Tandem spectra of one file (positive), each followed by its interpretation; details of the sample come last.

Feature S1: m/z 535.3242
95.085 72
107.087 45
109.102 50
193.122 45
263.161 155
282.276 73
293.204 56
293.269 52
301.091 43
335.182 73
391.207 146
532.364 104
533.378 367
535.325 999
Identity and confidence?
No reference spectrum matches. No formula scored well. Low-mass fragments fit 109.102 C8H13+, 95.085 C7H11+. It comes off at 9.1 min.

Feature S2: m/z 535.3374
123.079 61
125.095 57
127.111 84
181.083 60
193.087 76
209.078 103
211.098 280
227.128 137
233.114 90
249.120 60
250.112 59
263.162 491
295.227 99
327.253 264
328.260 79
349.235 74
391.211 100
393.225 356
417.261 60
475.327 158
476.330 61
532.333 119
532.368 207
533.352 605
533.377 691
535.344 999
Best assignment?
Best ion formula, uncertain: C32H48NaO5+. This ion alone may not settle the call. It comes off at 9.0 min.

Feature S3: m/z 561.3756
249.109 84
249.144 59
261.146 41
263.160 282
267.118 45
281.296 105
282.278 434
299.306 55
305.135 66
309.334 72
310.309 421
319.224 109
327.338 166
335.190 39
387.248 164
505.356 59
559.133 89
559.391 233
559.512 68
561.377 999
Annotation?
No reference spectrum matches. Tentative formulas, best first: C28H53N2O9+ (73% of fragment height). It comes off at 9.5 min.

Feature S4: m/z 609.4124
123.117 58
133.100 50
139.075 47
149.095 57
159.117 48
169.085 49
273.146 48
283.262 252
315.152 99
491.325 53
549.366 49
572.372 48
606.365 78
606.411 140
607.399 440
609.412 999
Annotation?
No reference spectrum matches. No formula scored well. Low-mass fragments fit 159.117 C12H15+, 123.117 C9H15+. It comes off at 9.3 min.

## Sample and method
Source: Homo sapiens
Acquired on: maXis
Study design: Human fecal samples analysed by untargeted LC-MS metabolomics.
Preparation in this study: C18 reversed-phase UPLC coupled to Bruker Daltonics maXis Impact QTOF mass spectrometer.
Material: feces
Method: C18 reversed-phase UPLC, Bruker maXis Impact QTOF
Data set: ONR - Human- QTOF
MassIVE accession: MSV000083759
